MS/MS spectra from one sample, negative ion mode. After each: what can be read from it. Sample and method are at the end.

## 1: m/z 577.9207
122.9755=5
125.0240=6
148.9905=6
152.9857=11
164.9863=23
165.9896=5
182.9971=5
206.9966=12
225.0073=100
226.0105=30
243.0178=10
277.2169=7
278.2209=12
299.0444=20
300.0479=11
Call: Likely multiply charged ion. This ion alone may not settle the call. (p = 0.90) The spectrum may be mixed. RT 6.8 min. Collision energy 30.

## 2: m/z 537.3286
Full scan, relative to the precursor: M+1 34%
101.0239=4
253.0933=18 [C9H17O8-]
255.2330=100 [C16H31O2-]
Call: A weak lead: MGMG 16:0, C25H48O9, [M+HCOO]-. (p = 0.68). RT 7.0 min. Collision energy 30.

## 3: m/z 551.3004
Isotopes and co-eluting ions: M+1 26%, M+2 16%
152.9962=100 [C3H6O5P-]
217.9279=34
Call: Ion formula probably C26H48O10P-. This ion alone may not settle the call. (p = 0.63). RT 7.0 min. Collision energy 30.

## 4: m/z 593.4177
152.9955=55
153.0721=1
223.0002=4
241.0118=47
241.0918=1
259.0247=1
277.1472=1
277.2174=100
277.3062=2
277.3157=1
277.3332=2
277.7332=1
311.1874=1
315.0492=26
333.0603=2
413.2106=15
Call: Ranked ion formulas (unconfirmed): C31H62O8P- (score 0.82, explains 73%). If right, neutral C31H63O8P, [M-H]-. If C31H62O8P-: main product ions: 277.2174 C18H29O2-, 241.0118 C6H10O8P-, 223.0002 C6H8O7P-, 152.9955 C3H6O5P-. The spectrum may be mixed. RT 7.0 min. Collision energy 30.

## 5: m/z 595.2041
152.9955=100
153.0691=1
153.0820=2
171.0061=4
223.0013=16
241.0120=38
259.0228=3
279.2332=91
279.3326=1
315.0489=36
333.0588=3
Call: Ranked ion formulas (unconfirmed): C21H40O17P- (score 0.25, explains 94%). The spectrum may be mixed. RT 7.2 min. Collision energy 30.

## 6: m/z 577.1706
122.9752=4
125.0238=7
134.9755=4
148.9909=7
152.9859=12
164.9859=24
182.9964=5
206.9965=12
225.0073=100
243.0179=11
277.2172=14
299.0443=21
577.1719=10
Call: Ranked ion formulas (unconfirmed): C18H35N4O13P2- (score 0.13, explains 100%). The spectrum may be mixed. RT 6.8 min. Collision energy 30.

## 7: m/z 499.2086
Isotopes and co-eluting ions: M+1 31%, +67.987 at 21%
152.9954=100
153.1734=2
171.0054=5
271.2276=9 [C16H31O3-]
431.2218=6 [C21H36O7P-]
Call: Probably LPA 18:3, C21H37O7P, as [M-H+HCOONa]-. This ion alone may not settle the call. (p = 0.75). RT 6.9 min. Collision energy 30.

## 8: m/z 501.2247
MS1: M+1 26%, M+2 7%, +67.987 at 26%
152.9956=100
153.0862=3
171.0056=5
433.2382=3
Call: Probably LPA 18:2, C21H39O7P, as [M-H+HCOONa]-. This ion alone may not settle the call. (p = 0.78). RT 7.3 min. Collision energy 30.

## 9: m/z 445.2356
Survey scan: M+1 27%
185.0230=6
277.2177=100 [C18H29O2-]
278.0047=4
Call: Composition C22H38O7P-; not identified further. This ion alone may not settle the call. (p = 0.92). RT 7.3 min. Collision energy 30.

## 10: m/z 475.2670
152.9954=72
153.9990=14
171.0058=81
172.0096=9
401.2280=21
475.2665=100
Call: Ion formula probably C23H41NO7P-. Class: Glycerophospholipids. The selected precursor is its M+1 isotope peak. (p = 0.76). RT 6.9 min. Collision energy 30.

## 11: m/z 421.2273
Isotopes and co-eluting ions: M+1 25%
291.0909=100 [C12H19O6S-]
359.1533=80 [C17H27O6S-]
Call: Ion formula probably C20H37O7S-. Class: Fatty Acyls. (p = 0.81). RT 7.2 min. Collision energy 30.

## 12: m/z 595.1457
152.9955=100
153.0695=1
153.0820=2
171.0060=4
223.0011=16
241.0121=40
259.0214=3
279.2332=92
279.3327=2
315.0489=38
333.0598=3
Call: Ranked ion formulas (unconfirmed): C23H32O16P- (score 0.28, explains 91%). The spectrum may be mixed. RT 7.2 min. Collision energy 30.

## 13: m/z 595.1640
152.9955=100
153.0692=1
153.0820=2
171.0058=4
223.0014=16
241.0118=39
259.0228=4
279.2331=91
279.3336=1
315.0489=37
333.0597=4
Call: Ranked ion formulas (unconfirmed): C20H36O18P- (score 0.56, explains 92%). If right, neutral C20H37O18P, [M-H]-. If C20H36O18P-: assigned ions: 241.0118 C6H10O8P-, 223.0014 C6H8O7P-, 152.9955 C3H6O5P-. The spectrum may be mixed. RT 7.2 min. Collision energy 30.

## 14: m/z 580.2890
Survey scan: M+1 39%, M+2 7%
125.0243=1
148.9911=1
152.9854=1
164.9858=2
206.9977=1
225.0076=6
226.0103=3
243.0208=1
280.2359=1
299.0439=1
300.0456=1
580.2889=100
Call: A weak lead: SQMG 18:2, C27H48O11S, [M-H]-. The selected precursor is its M+1 isotope peak. (p = 0.68). RT 7.2 min. Collision energy 30.

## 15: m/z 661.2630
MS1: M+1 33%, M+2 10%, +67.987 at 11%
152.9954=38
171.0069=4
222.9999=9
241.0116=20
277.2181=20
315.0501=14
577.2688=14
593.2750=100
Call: Composition C28H47NaO14P-; not identified further. This ion alone may not settle the call. RT 6.8 min. Collision energy 30.

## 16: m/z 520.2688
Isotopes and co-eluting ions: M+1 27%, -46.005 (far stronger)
152.9955=100 [C3H6O5P-]
171.0050=6
433.2370=6 [C21H38O7P-]
Call: Composition C24H43NO9P-; not identified further. Class: Glycerophospholipids. (p = 1.00). RT 6.9 min. Collision energy 30.

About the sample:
Species: Ipomoea batatas
Mass spectrometer: Shimadzu LCMS-9030
Study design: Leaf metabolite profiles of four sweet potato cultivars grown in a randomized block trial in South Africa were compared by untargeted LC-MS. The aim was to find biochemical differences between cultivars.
Extract: 80% methanol
Method: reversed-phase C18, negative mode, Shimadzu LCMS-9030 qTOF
Material: leaves
Strain: Jane
Sample metadata: sample source: leaves Biological Replication
Title: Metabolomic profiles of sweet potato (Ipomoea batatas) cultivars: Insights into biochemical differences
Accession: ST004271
